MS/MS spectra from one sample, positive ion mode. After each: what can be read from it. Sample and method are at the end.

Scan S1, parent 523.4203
[57.0700,28] = C4H9+
[59.0492,29] = C3H7O+
[71.0852,73] = C5H11+
[74.9081,10]
[89.0597,17]
[95.0847,10] = C7H11+
[97.1009,16] = C7H13+
[117.0907,20] = C6H13O2+
[245.8684,10]
[297.2020,10]
[323.0857,50]
[363.9447,10]
[443.3331,100]
[503.9912,20]
ID: Tentative composition C28H59O8+. Observed at 633 s.
Possible structures for C28H58O8 [M+H]+ (probability): 10% CCCCCCCCCCCCCCOCCOCCOCCOCCOCCOCCOCCO; 90% other

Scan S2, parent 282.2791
[83.0850,6] = C6H11+
[95.0848,5] = C7H11+
[97.1005,8] = C7H13+
[111.1161,7] = C8H15+
[114.0907,8] = C6H12NO+
[121.1008,5] = C9H13+
[128.1063,6] = C7H14NO+
[135.1164,7] = C10H15+
[149.1319,6] = C11H17+
[163.1480,5]
[247.2412,24] = C18H31+
[262.0416,5]
[265.2521,15] = C18H33O+
[282.2780,100] = C18H36NO+ (precursor)
ID: A weak lead: FA 18:1 amide, C18H35NO, [M+H]+. Observed at 634 s.

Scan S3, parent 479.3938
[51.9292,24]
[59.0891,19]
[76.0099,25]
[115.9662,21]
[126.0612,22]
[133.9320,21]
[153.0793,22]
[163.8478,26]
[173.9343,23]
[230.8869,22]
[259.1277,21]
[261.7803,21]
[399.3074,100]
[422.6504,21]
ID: The ion is C26H55O7+. A better scan would help confirm this. Observed at 636 s.

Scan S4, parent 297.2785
[69.0694,20] = C5H9+
[81.0693,19] = C6H9+
[83.0850,25] = C6H11+
[95.0850,28] = C7H11+
[97.1006,39] = C7H13+
[109.1006,21] = C8H13+
[111.1162,28] = C8H15+
[121.1005,27] = C9H13+
[135.1162,41] = C10H15+
[149.1318,41] = C11H17+
[163.1476,34] = C12H19+
[177.1632,19]
[247.2411,100] = C18H31+
[265.2514,67] = C18H33O+
ID: Likely formula C19H36O2 ([M+H]+, ion C19H37O2+). Class: Fatty Acyls. Observed at 636 s.

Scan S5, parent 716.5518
[57.0700,7] = C4H9+
[71.0851,21] = C5H11+
[73.0646,9] = C4H9O+
[83.0852,7] = C6H11+
[85.1006,17] = C6H13+
[87.0436,11] = C4H7O2+
[89.0592,100] = C4H9O2+
[107.0701,7] = C4H11O3+
[117.0906,9] = C6H13O2+
[133.0854,88] = C6H13O3+
[135.1166,6] = C10H15+
[177.1117,22] = C8H17O4+
[532.2478,9]
[575.5013,15]
ID: [M+NH4]+ of C36H74O12; a weak lead is CCCCCCCCCCCCCCOCCOCCOCCOCCOCCOCCOCCOCCOCCOCCOCCO or something close to it. Class: Organooxygen compounds. Observed at 638 s.
Possible structures for C36H74O12 [M+NH4]+ (probability): 38% CCCCCCCCCCCCCCOCCOCCOCCOCCOCCOCCOCCOCCOCCOCCOCCO; 62% other

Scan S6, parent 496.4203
[57.0701,3]
[71.0851,12] = C5H11+
[85.1006,8] = C6H13+
[87.0441,3]
[89.0592,88]
[107.0696,11] = C4H11O3+
[117.0905,2]
[130.0860,4]
[133.0854,100]
[151.0967,5] = C6H15O4+
[177.1115,29]
[195.1217,9] = C8H19O5+
[239.1483,9] = C10H23O6+
[283.1743,34] = C12H27O7+
ID: Likely formula C26H54O7 ([M+NH4]+, ion C26H58NO7+). Observed at 640 s.
Possible structures for C26H54O7 [M+NH4]+ (probability): 30% 3,6,9,12,15,18-Hexaoxadotriacontan-1-ol, CCCCCCCCCCCCCCOCCOCCOCCOCCOCCOCCO; 7% CCCCCCCCCCCCC(C)OCCOCCOCCOCCOCCOCCO (in silico); 63% other

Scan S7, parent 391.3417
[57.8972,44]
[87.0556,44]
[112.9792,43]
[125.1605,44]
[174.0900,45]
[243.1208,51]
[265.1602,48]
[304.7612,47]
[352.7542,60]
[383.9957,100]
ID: The ion is C22H47O5+. A better scan would help confirm this. Observed at 643 s.

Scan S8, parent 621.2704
[487.2115,3] = C31H27N4O2+
[529.2214,3] = C33H29N4O3+
[533.2532,13] = C33H33N4O3+
[534.2568,6]
[545.2531,3] = C34H33N4O3+
[548.2399,4]
[561.2474,64] = C34H33N4O4+
[562.2506,30]
[563.2545,3]
[589.2420,8] = C35H33N4O5+
[590.2455,4]
[593.2736,23] = C35H37N4O5+
[594.2770,11]
[621.2683,100] = C36H37N4O6+ (precursor)
ID: Likely formula C36H36N4O6 ([M+H]+, ion C36H37N4O6+). Observed at 644 s.

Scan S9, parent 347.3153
[71.0852,25] = C5H11+
[85.1006,22] = C6H13+
[89.0592,100]
[95.0852,12] = C7H11+
[107.0697,12] = C4H11O3+
[109.1008,16] = C8H13+
[121.1010,12] = C9H13+
[123.1164,17] = C9H15+
[133.0856,26]
[147.1163,12] = C11H15+
[151.0961,34] = C6H15O4+
[193.1219,15]
[315.2303,22]
[329.2822,12]
ID: Likely formula C20H42O4 ([M+H]+, ion C20H43O4+). Class: Organooxygen compounds. A better scan would help confirm this. Observed at 644 s.
Possible structures for C20H42O4 [M+H]+ (probability): 32% 2-[2-(2-tetradecoxyethoxy)ethoxy]ethanol, CCCCCCCCCCCCCCOCCOCCOCCO; 68% other

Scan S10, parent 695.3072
[85.1008,1]
[89.0589,1]
[119.0850,1] = C9H11+
[162.8204,1]
[411.2698,4]
[536.1544,1]
[590.2495,8] = C35H34N4O5+•
[591.2542,3]
[650.2732,4]
[651.2676,2] = C38H39N2O8+
[663.2783,27] = C38H39N4O7+
[664.2800,10]
[680.2716,2]
[695.3038,100] = C39H43N4O8+ (precursor)
ID: Tentative composition C39H43N4O8+. Observed at 646 s.
Possible structures for C39H42N4O8 [M+H]+ (probability): 14% C=Cc1c2[nH]c(c1C)C=C1NC(=Cc3[nH]c(c(CCC(=O)O)c3C)C=c3[nH]c(c(C)c3CCC(=O)O)=C2)C2(C)C1=CC=C(C(=O)O)C2C(O)OC; 86% other

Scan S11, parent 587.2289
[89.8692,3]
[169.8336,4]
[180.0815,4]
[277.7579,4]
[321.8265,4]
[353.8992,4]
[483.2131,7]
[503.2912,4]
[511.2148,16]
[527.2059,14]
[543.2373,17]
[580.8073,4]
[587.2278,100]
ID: Neutral losses: CO2 to 543.2373, C2H4O2 to 527.2059. Observed at 648 s.

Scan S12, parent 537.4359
[81.0693,59] = C6H9+
[95.0847,45] = C7H11+
[109.1003,56] = C8H13+
[121.1002,52] = C9H13+
[133.1007,42] = C10H13+
[147.1157,50] = C11H15+
[215.1793,46] = C16H23+
[225.1080,41]
[335.2514,44]
[457.3487,100]
[463.3528,46]
[481.3621,38]
[505.3180,45]
[527.9885,37]
ID: Likely formula C29H60O8 ([M+H]+, ion C29H61O8+). Class: Organooxygen compounds. A better scan would help confirm this. Observed at 648 s.
Possible structures for C29H60O8 [M+H]+ (probability): 10% CCCCCCCCOCC(C)OCC(C)OCC(C)OCC(C)OCC(C)OCC(C)OCC(C)O (in silico); 90% other

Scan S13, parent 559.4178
[57.0697,2] = C4H9+
[71.0850,3] = C5H11+
[85.1007,3] = C6H13+
[89.0592,8]
[124.9993,16]
[133.0854,5]
[169.0255,12]
[177.1110,2]
[213.0522,2]
[231.0615,2]
[257.0775,2]
[275.0874,1]
[363.1387,2]
[559.4190,100] = C29H60NaO8+ (precursor)
ID: [M+Na]+ of C29H60O8; a weak lead is CCCCCCCCCCCCOCCOCCOCCOCCOCCCCCOCCOCCO or something close to it. Class: Organooxygen compounds. This ion alone may not settle the call. Observed at 648 s.

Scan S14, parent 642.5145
[71.0852,16] = C5H11+
[85.1007,14] = C6H13+
[89.0592,100] = C4H9O2+
[107.0698,11] = C4H11O3+
[133.0854,86] = C6H13O3+
[177.1116,18] = C8H17O4+
[538.2778,11]
[554.2744,10]
[555.2871,19]
[567.2819,9]
[568.2935,25]
[569.2936,12]
[581.3006,23]
[582.2879,13]
ID: [M+NH4]+ of C33H68O10; a weak lead is CCCCCCCCCCCCCCCOCCOCCOCCOCCOCCOCCOCCOCCOCCO or something close to it. Class: Organooxygen compounds. Observed at 653 s.
Possible structures for C33H68O10 [M+NH4]+ (probability): 53% CCCCCCCCCCCCCCCOCCOCCOCCOCCOCCOCCOCCOCCOCCO; 47% other

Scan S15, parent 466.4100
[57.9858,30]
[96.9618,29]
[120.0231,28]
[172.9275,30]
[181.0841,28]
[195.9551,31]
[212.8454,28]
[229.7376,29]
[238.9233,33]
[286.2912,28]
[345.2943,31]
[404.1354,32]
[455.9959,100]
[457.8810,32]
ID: The ion is C25H56NO6+. A better scan would help confirm this. Observed at 655 s.

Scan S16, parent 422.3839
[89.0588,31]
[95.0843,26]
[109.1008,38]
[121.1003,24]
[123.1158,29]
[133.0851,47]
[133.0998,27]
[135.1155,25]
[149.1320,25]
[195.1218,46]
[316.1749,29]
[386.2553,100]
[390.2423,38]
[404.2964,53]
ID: The ion is C23H52NO5+. A better scan would help confirm this. Observed at 655 s.

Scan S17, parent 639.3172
[71.0850,12] = C5H11+
[89.0592,16]
[124.9996,8]
[133.0854,12]
[133.1009,9] = C10H13+
[169.0260,9]
[275.0875,39]
[535.2722,17]
[552.2698,30] = C33H36N4O4+•
[565.2721,8]
[566.2867,34]
[579.3000,30]
[580.2948,8]
[639.3134,100] = C37H43N4O6+ (precursor)
ID: Likely formula C37H42N4O6 ([M+H]+, ion C37H43N4O6+). Class: Tetrapyrroles and derivatives. Observed at 655 s.
Possible structures for C37H42N4O6 [M+H]+ (probability): 38% C=Cc1c(C)c2cc3nc(c(CC(=O)OC)c4nc(cc5[nH]c(cc1[nH]2)c(C)c5CC)C(C)=C4C(=O)OC)C(CCC(=O)OC)C3C; 12% C=CC1=C(C)c2cc3[nH]c(c(CC(=O)OC)c4nc(cc5[nH]c(cc1n2)c(C)c5CC)C(C)=C4C(=O)OC)C(CCC(=O)OC)C3C; 3% CCC1=C(C)c2cc3[nH]c(cc4nc(c5c6[nH]c(cc1n2)c(C)c6=C(O)C5(C)C(=O)OC)C(CCC(=O)OC)C4C)c(C)c3=C(C)O; 47% other

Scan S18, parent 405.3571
[57.0702,8] = C4H9+
[71.0851,19] = C5H11+
[85.1007,19] = C6H13+
[89.0592,100]
[95.0850,11] = C7H11+
[97.1007,7] = C7H13+
[107.0697,16] = C4H11O3+
[109.1006,8] = C8H13+
[113.0954,9] = C7H13O+
[133.0854,65]
[151.0958,15] = C6H15O4+
[177.1117,10]
[195.1221,28] = C8H19O5+
[265.1584,9]
ID: [M+H]+ of C23H48O5; a weak lead is 2-[2-[2-(2-pentadecoxyethoxy)ethoxy]ethoxy]ethanol, CCCCCCCCCCCCCCCOCCOCCOCCOCCO or something close to it. Observed at 657 s.
Possible structures for C23H48O5 [M+H]+ (probability): 66% 2-[2-[2-(2-pentadecoxyethoxy)ethoxy]ethoxy]ethanol, CCCCCCCCCCCCCCCOCCOCCOCCOCCO; 34% other

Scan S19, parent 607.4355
[95.0853,11] = C7H11+
[121.1008,13] = C9H13+
[133.1008,19] = C10H13+
[135.1163,10] = C10H15+
[147.1164,11] = C11H15+
[159.1167,11] = C12H15+
[187.1477,13] = C14H19+
[201.1630,15] = C15H21+
[267.2098,17] = C20H27+
[285.2199,25] = C20H29O+
[305.2104,14] = C19H29O3+
[439.2006,33]
[495.2647,100]
[551.3248,12]
ID: Tentative composition C39H59O5+. A better scan would help confirm this. Observed at 658 s.

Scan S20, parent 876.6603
[85.1007,20] = C6H13+
[87.0436,14] = C4H7O2+
[89.0591,100] = C4H9O2+
[97.1013,11] = C7H13+
[107.0702,6] = C4H11O3+
[111.1169,6] = C8H15+
[117.0905,13] = C6H13O2+
[130.0857,7]
[133.0853,80] = C6H13O3+
[135.1168,6] = C10H15+
[169.0271,8]
[177.1115,18] = C8H17O4+
[227.2011,12]
[876.6658,6] = C44H94NO15+ (precursor)
ID: [M+NH4]+ of C44H90O15; a weak lead is CCCCCCCCCCCCCCCCOCCOCCOCCOCCOCCOCCOCCOCCOCCOCCOCCOCCOCCOCCO or something close to it. Observed at 662 s.
Possible structures for C44H90O15 [M+NH4]+ (probability): 43% CCCCCCCCCCCCCCCCOCCOCCOCCOCCOCCOCCOCCOCCOCCOCCOCCOCCOCCOCCO; 57% other

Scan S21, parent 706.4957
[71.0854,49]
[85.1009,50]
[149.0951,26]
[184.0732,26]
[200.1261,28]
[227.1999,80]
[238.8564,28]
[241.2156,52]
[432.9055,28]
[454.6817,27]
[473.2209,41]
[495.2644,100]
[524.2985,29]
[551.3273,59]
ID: Low-mass fragments fit 149.0951 C10H13O+, 85.1009 C6H13+, 71.0854 C5H11+. Observed at 664 s.

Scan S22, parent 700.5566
[57.0701,12] = C4H9+
[71.0850,25] = C5H11+
[83.0854,8] = C6H11+
[85.1006,22] = C6H13+
[87.0433,9] = C4H7O2+
[89.0591,100] = C4H9O2+
[97.1008,9] = C7H13+
[104.9998,22]
[107.0701,8] = C4H11O3+
[117.0905,12] = C6H13O2+
[130.0860,8]
[133.0853,78] = C6H13O3+
[177.1114,22] = C8H17O4+
[307.2631,6]
ID: [M+NH4]+ of C36H74O11; a weak lead is CCCCCCCCCCCCCCCCOCCOCCOCCOCCOCCOCCOCCOCCOCCOCCO or something close to it. Class: Organooxygen compounds. Observed at 666 s.
Possible structures for C36H74O11 [M+NH4]+ (probability): 40% CCCCCCCCCCCCCCCCOCCOCCOCCOCCOCCOCCOCCOCCOCCOCCO; 60% other

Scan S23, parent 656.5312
[71.0851,25] = C5H11+
[85.1008,25] = C6H13+
[87.0432,13] = C4H7O2+
[89.0593,100]
[95.0153,13]
[97.1002,11] = C7H13+
[107.0696,15] = C4H11O3+
[107.0844,10] = C8H11+
[130.0852,16]
[133.0855,93]
[177.1107,23]
[307.2618,17] = C20H35O2+
[446.3435,11]
[474.3685,11]
ID: [M+NH4]+ of C34H70O10; a weak lead is CCCCCCCCCCCCCCCCOCCOCCOCCOCCOCCOCCOCCOCCOCCO or something close to it. Class: Organooxygen compounds. Observed at 667 s.
Possible structures for C34H70O10 [M+NH4]+ (probability): 38% CCCCCCCCCCCCCCCCOCCOCCOCCOCCOCCOCCOCCOCCOCCO; 62% other

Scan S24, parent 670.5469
[57.0695,28] = C4H9+
[59.0488,39] = C3H7O+
[71.0852,100] = C5H11+
[83.0855,10] = C6H11+
[85.1010,10] = C6H13+
[89.0593,16]
[97.1008,11] = C7H13+
[101.0956,9] = C6H13O+
[113.1322,16] = C8H17+
[117.0906,56] = C6H13O2+
[124.9996,9]
[133.0857,13]
[169.0272,9]
[596.2908,25]
ID: Likely formula C35H72O10 ([M+NH4]+, ion C35H76NO10+). Class: Organooxygen compounds. Observed at 667 s.
Possible structures for C35H72O10 [M+NH4]+ (probability): 11% CCCCCCCCOCC(C)OCC(C)OCC(C)OCC(C)OCC(C)OCC(C)OCC(C)OCC(C)OCC(C)O (in silico); 89% other

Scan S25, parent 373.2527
[109.0642,2] = C7H9O+
[123.0800,3] = C8H11O+
[137.1326,2] = C10H17+
[161.1320,2] = C12H17+
[179.1419,2] = C12H19O+
[207.1159,2] = C16H15+
[221.0956,3] = C16H13O+
[261.1266,2] = C19H17O+
[275.1429,2] = C20H19O+
[281.1889,2] = C20H25O+
[289.1589,4]
[357.2211,4]
[358.2287,2] = C26H30O+•
[373.2509,100] = C27H33O+ (precursor)
ID: The ion is C27H33O+. A better scan would help confirm this. Observed at 668 s.

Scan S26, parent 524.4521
[57.0695,7] = C4H9+
[71.0851,19] = C5H11+
[83.0851,4] = C6H11+
[85.1007,17] = C6H13+
[87.0434,4] = C4H7O2+
[89.0592,100]
[97.1007,7] = C7H13+
[107.0697,8] = C4H11O3+
[130.0859,7]
[133.0854,83]
[177.1117,21]
[195.1223,4]
[239.1480,4]
[283.1744,9] = C12H27O7+
ID: [M+NH4]+ of C28H58O7; a weak lead is CCCCCCCCCCCCCCCCOCCOCCOCCOCCOCCOCCO or something close to it. Class: Organooxygen compounds. Observed at 669 s.
Possible structures for C28H58O7 [M+NH4]+ (probability): 55% CCCCCCCCCCCCCCCCOCCOCCOCCOCCOCCOCCO; 45% other

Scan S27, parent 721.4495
[109.1004,12] = C8H13+
[124.9992,13]
[133.0854,5]
[133.1001,5] = C10H13+
[159.1153,7] = C12H15+
[169.0251,9] = C9H6NaO2+
[290.8283,5]
[323.8363,5]
[389.1184,5]
[397.2747,5]
[429.3131,6]
[573.8500,6]
[689.4167,16]
[721.4443,100] = C38H66NaO11+ (precursor)
ID: Tentative composition C38H66NaO11+. A better scan would help confirm this. Observed at 674 s.

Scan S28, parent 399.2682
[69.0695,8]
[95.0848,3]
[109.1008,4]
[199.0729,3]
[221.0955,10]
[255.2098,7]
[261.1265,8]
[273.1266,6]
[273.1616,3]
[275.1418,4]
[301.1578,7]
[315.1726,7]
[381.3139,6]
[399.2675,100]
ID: Candidate ion formulas, none certain: C29H35O+ (score 0.84, explains 86%). Assuming C29H35O+: peaks explained: 315.1726 C23H23O+, 301.1578 C22H21O+, 275.1418 C20H19O+, 273.1266 C20H17O+, 261.1265 C19H17O+, 255.2098 C19H27+, 221.0955 C16H13O+, 109.1008 C8H13+, 95.0848 C7H11+, 69.0695 C5H9+. Observed at 675 s.

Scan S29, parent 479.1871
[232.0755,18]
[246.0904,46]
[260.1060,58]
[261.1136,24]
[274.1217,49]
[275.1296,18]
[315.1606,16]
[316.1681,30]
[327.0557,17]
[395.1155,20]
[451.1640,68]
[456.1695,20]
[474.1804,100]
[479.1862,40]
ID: Not annotated. Observed at 676 s.

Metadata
Source given for the study: environmental samples
Instrument: LTQ Orbitrap Elite
This injection: latitude and longitude as deposited: 32.58 N, 117.14 W; material: seawater or river water; setting: pier ocean water; site: Imperial Beach; extract: PPL solid-phase extraction; method: LC-MS/MS positive mode, LTQ Orbitrap Elite
Data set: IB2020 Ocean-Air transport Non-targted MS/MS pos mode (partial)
